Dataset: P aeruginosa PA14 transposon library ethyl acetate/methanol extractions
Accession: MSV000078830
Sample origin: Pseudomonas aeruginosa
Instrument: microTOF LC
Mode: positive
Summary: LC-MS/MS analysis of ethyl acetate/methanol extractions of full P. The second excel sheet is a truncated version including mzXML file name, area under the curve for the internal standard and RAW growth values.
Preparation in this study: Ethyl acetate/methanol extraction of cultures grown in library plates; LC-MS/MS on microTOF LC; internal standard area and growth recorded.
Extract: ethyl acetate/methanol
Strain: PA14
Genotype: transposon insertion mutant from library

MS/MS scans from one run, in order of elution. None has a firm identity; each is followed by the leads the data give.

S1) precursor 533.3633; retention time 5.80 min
* moz:83.085; i:0.08; assignment:C6H11+
* moz:95.087; i:0.09; assignment:C7H11+
* moz:135.119; i:0.26; assignment:C10H15+
* moz:153.128; i:1.00; assignment:C10H17O+
* moz:154.128; i:0.12
* moz:163.148; i:0.59; assignment:C12H19+
* moz:171.138; i:0.42; assignment:C10H19O2+
* moz:181.158; i:0.87; assignment:C12H21O+
* moz:199.169; i:0.48; assignment:C12H23O2+
* moz:200.174; i:0.13
Interpretation: Tentatively CCCCCCCCCC(CC(=O)OC(CCCCCCC)CC(=O)O)OC1OC(C)C(O)C(O)C1O or a related isomer (C28H52O9, [M+H]+). Likely class: Fatty Acyls. Estimated probability 0.52.
Structure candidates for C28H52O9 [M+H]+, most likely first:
- CCCCCCCCCC(CC(=O)OC(CCCCCCC)CC(=O)O)OC1OC(C)C(O)C(O)C1O, p=26%
- CCCCCCCCCC(CC(=O)O)OC(=O)CC(CCCCCCC)OC1OC(C)C(O)C(O)C1O, p=18%
- not listed, p=56%

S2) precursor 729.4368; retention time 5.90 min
* moz:221.131; i:0.09
* moz:240.168; i:0.08
* moz:315.102; i:0.38
* moz:316.119; i:0.09
* moz:437.327; i:0.53
* moz:438.326; i:0.13
* moz:531.279; i:0.25
* moz:583.379; i:0.15; assignment:C30H56NaO9+ (loss of C6H10O4)
* moz:584.401; i:0.09
* moz:729.444; i:1.00; assignment:C36H66NaO13+ (precursor)
Interpretation: Likely formula C36H66O13 ([M+Na]+, ion C36H66NaO13+). This scan alone may not settle the call. Estimated probability 0.78.
Structure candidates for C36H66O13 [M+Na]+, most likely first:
- CCCCCCCCCC(CC(=O)O)OC(=O)CC(CCCCCCCCC)OC1OC(C)C(O)C(O)C1OC1OC(C)C(O)C(O)C1O, p=35%
- not listed, p=65%

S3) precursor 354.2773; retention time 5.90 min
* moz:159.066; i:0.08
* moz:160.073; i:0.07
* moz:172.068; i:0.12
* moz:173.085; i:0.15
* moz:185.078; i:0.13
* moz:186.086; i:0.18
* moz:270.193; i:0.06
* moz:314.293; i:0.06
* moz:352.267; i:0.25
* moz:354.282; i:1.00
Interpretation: Best ion formula, uncertain: C24H36NO+. This scan alone may not settle the call.

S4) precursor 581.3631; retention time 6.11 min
* moz:169.050; i:0.07; assignment:C8H9O4+
* moz:189.078; i:0.04; assignment:C8H13O5+
* moz:239.158; i:0.13
* moz:385.211; i:0.27
* moz:386.220; i:0.07
* moz:388.233; i:0.05
* moz:435.308; i:0.65; assignment:C24H44NaO5+ (loss of C6H10O4)
* moz:436.312; i:0.09
* moz:453.297; i:0.05
* moz:581.360; i:1.00; assignment:C30H54NaO9+ (precursor)
Interpretation: Likely formula C30H54O9 ([M+Na]+, ion C30H54NaO9+). Likely class: Fatty Acyls. This scan alone may not settle the call. Estimated probability 0.89.
Structure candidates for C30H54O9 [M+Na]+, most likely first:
- CCCCCCCC=CC(CC(=O)O)OC(=O)CC(CCCCCCCCC)OC1OC(C)C(O)C(O)C1O (in silico), p=11%
- CCCCCCC=CCCCC(CC(=O)OC(CCCCCCC)CC(=O)O)OC1OC(C)C(O)C(O)C1O, p=4%
- not listed, p=85%

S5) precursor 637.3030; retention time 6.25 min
* moz:147.115; i:0.16
* moz:337.022; i:0.65
* moz:393.086; i:0.51; assignment:C15H23O8P2+
* moz:469.114; i:0.08; assignment:C21H27O8P2+ (loss of C12H24)
* moz:525.181; i:0.36; assignment:C25H35O8P2+ (loss of C8H16)
* moz:526.177; i:0.11
* moz:581.243; i:1.00; assignment:C29H43O8P2+ (loss of C4H8)
* moz:582.247; i:0.29
* moz:583.249; i:0.12
* moz:637.311; i:0.22; assignment:C33H51O8P2+ (precursor)
Interpretation: Best ion formula, uncertain: C33H51O8P2+. Estimated probability 0.58.
Structure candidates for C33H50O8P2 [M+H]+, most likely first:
- CC(C)(C)c1ccc(OP2(=O)OCC3(CO2)COP(=O)(Oc2ccc(C(C)(C)C)cc2C(C)(C)C)OC3)c(C(C)(C)C)c1, p=47%
- not listed, p=53%

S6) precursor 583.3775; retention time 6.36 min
* moz:186.089; i:0.07
* moz:187.060; i:0.09
* moz:239.163; i:0.27
* moz:286.180; i:0.14
* moz:385.217; i:0.22
* moz:386.223; i:0.07
* moz:437.320; i:0.31; assignment:C24H46NaO5+ (loss of C6H10O4)
* moz:438.326; i:0.16
* moz:565.397; i:0.06
* moz:583.381; i:1.00; assignment:C30H56NaO9+ (precursor)
Interpretation: Likely formula C30H56O9 ([M+Na]+, ion C30H56NaO9+). This scan alone may not settle the call. Estimated probability 0.81.
Structure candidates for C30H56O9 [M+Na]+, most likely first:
- CCCCCCCCCC(CC(=O)O)OC(=O)CC(CCCCCCCCC)OC1OC(C)C(O)C(O)C1O, p=40%
- not listed, p=60%

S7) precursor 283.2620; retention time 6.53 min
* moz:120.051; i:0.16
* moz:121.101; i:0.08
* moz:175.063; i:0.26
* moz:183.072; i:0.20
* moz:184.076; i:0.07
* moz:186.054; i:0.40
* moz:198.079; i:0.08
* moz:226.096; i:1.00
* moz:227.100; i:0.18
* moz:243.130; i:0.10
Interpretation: Best ion formula, uncertain: C18H35O2+. This scan alone may not settle the call. Much of the strong signal is not assigned to this ion.

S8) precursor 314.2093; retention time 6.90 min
* moz:146.056; i:0.11
* moz:174.053; i:0.16; assignment:C10H8NO2+ (loss of C10H20)
* moz:175.062; i:0.69
* moz:186.052; i:0.11
* moz:188.070; i:0.35; assignment:C11H10NO2+ (loss of C9H18)
* moz:189.081; i:0.13
* moz:200.069; i:0.16; assignment:C12H10NO2+ (loss of C8H18)
* moz:300.232; i:0.16
* moz:312.194; i:0.20
* moz:314.212; i:1.00; assignment:C20H28NO2+ (precursor)
Interpretation: Best ion formula, uncertain: C20H28NO2+. Estimated probability 0.57.
Structure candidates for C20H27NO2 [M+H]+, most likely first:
- 1-hydroxy-2-[(Z)-undec-4-enyl]quinolin-4-one, CCCCCCC=CCCCc1cc(=O)c2ccccc2n1O, p=20%
- not listed, p=80%

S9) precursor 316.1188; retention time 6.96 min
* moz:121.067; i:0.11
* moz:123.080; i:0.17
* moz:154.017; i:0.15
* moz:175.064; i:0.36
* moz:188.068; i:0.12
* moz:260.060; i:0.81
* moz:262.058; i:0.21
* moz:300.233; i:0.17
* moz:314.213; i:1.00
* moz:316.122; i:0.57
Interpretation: Best ion formula, uncertain: C17H19ClN3O+.

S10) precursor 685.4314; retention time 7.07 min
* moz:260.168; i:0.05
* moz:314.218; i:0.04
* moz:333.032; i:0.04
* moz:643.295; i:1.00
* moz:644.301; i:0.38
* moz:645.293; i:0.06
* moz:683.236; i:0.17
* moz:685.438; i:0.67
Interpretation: Best ion formula, uncertain: C42H63NaO4P+. Another ion of the same compound would help confirm this. Much of the strong signal is not assigned to this ion.

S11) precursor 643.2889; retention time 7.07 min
* moz:173.077; i:0.04; assignment:C6H14NaO4+
* moz:258.156; i:0.10
* moz:260.160; i:0.12
* moz:261.073; i:0.04
* moz:261.166; i:0.04
* moz:276.167; i:0.07
* moz:400.155; i:0.04
* moz:603.245; i:0.05
* moz:640.574; i:0.04
* moz:643.294; i:1.00; assignment:C33H50NaO7P2+ (precursor)
Interpretation: Best ion formula, uncertain: C33H50NaO7P2+. Another ion of the same compound would help confirm this. Estimated probability 0.61.

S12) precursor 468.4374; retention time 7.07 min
* moz:102.091; i:0.19; assignment:C5H12NO+
* moz:184.185; i:0.15
* moz:311.291; i:0.65; assignment:C20H39O2+ (loss of C9H19NO)
* moz:312.298; i:0.17
* moz:328.318; i:0.14; assignment:C20H42NO2+ (loss of C9H16O)
* moz:350.086; i:0.11
* moz:368.352; i:1.00; assignment:C23H46NO2+ (loss of C6H12O)
* moz:369.363; i:0.18
* moz:466.302; i:0.09
* moz:468.444; i:0.36; assignment:C29H58NO3+ (precursor)
Interpretation: Likely CCCCCCCCCCCCCCCCCC(=O)OCCN1C(C)(C)CC(O)CC1(C)C or a close isomer (C29H57NO3, [M+H]+). Likely class: Fatty Acyls. Estimated probability 0.72.
Structure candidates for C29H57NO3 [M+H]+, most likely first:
- CCCCCCCCCCCCCCCCCC(=O)OCCN1C(C)(C)CC(O)CC1(C)C, p=72%
- not listed, p=28%

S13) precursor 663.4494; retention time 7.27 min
* moz:327.074; i:0.11; assignment:C18H16O4P+
* moz:383.140; i:0.32; assignment:C22H24O4P+
* moz:439.204; i:0.56; assignment:C26H32O4P+
* moz:440.206; i:0.16
* moz:495.264; i:1.00; assignment:C30H40O4P+ (loss of C12H24)
* moz:496.270; i:0.25
* moz:551.326; i:0.62; assignment:C34H48O4P+ (loss of C8H16)
* moz:552.333; i:0.24
* moz:607.394; i:0.23; assignment:C38H56O4P+ (loss of C4H8)
* moz:608.392; i:0.10
Interpretation: [M+H]+ of C42H63O4P, probably Tris(2,4-di-tert-butylphenyl)phosphate, CC(C)(C)c1ccc(OP(=O)(Oc2ccc(C(C)(C)C)cc2C(C)(C)C)Oc2ccc(C(C)(C)C)cc2C(C)(C)C)c(C(C)(C)C)c1. Likely class: Organic phosphoric acids and derivatives. Estimated probability 0.84.
Structure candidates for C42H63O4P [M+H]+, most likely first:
- Tris(2,4-di-tert-butylphenyl)phosphate, CC(C)(C)c1ccc(OP(=O)(Oc2ccc(C(C)(C)C)cc2C(C)(C)C)Oc2ccc(C(C)(C)C)cc2C(C)(C)C)c(C(C)(C)C)c1, p=84%
- not listed, p=16%

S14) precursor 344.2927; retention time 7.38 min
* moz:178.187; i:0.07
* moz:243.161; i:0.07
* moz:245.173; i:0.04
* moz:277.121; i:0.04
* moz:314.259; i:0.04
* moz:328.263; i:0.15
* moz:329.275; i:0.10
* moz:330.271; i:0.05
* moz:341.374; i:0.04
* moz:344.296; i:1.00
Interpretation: Best ion formula, uncertain: C23H38NO+. This scan alone may not settle the call.

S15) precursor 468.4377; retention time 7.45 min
* moz:184.166; i:0.09
* moz:311.292; i:0.96; assignment:C20H39O2+ (loss of C9H19NO)
* moz:312.295; i:0.12
* moz:313.332; i:0.10
* moz:328.322; i:0.14; assignment:C20H42NO2+ (loss of C9H16O)
* moz:368.349; i:1.00; assignment:C23H46NO2+ (loss of C6H12O)
* moz:369.352; i:0.27
* moz:370.343; i:0.09
* moz:465.346; i:0.17
* moz:468.436; i:0.41; assignment:C29H58NO3+ (precursor)
Interpretation: Likely CCCCCCCCCCCCCCCCCC(=O)OCCN1C(C)(C)CC(O)CC1(C)C or a close isomer (C29H57NO3, [M+H]+). Likely class: Fatty Acyls. Estimated probability 0.73.
Structure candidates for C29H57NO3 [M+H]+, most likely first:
- CCCCCCCCCCCCCCCCCC(=O)OCCN1C(C)(C)CC(O)CC1(C)C, p=73%
- not listed, p=27%

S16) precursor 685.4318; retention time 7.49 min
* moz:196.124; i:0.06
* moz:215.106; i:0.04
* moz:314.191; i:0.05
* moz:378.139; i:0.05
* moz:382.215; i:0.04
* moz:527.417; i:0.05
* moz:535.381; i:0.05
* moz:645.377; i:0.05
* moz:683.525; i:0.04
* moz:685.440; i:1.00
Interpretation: Best ion formula, uncertain: C42H63NaO4P+. Another ion of the same compound would help confirm this.

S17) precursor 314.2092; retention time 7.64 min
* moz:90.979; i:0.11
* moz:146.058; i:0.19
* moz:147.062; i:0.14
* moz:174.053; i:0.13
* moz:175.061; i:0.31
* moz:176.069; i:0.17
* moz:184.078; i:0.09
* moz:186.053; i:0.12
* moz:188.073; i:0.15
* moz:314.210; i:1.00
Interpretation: Likely formula C20H27NO2 ([M+H]+, ion C20H28NO2+).

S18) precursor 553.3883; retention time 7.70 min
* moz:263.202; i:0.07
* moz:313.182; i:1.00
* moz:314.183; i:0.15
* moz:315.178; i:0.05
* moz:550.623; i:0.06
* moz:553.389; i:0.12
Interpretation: Likely formula C30H58O5S ([M+Na]+, ion C30H58NaO5S+). Estimated probability 0.71.
Structure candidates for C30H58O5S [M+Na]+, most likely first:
- Didodecyl 3,3'-sulphinylbispropionate, CCCCCCCCCCCCOC(=O)CC[S+]([O-])CCC(=O)OCCCCCCCCCCCC, p=37%
- not listed, p=63%

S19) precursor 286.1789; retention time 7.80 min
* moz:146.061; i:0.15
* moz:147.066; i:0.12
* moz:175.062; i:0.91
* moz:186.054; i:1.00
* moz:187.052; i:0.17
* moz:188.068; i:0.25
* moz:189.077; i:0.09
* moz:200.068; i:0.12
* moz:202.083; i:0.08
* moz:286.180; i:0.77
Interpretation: Probably not a sample metabolite as such: calcium adduct ion, CaC15H29NNa+. Estimated probability 0.79.

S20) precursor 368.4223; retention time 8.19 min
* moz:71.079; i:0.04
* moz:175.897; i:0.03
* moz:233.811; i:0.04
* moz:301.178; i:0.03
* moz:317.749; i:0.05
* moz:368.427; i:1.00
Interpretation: Best ion formula, uncertain: C25H54N+. This scan alone may not settle the call.

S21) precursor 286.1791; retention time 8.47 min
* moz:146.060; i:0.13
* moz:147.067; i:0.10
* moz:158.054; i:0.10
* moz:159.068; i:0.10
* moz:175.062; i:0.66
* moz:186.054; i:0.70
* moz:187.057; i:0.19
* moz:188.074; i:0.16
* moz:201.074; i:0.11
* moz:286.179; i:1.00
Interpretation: Probably not a sample metabolite as such: calcium adduct ion, CaC15H29NNa+. Estimated probability 0.79.

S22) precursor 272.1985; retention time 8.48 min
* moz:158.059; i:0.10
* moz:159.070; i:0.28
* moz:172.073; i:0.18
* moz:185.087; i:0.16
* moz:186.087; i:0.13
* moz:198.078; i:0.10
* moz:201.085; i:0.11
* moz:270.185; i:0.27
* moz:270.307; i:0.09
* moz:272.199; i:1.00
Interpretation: Probably not a sample metabolite as such: magnesium adduct ion, MgC13H27N3Na+. This scan alone may not settle the call. Estimated probability 0.69.

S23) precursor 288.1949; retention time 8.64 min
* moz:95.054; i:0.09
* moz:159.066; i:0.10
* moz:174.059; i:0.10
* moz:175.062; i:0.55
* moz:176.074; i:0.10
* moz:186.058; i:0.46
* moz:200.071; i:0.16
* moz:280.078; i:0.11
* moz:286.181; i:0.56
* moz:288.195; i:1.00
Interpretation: Best ion formula, uncertain: C18H26NO2+. This scan alone may not settle the call.
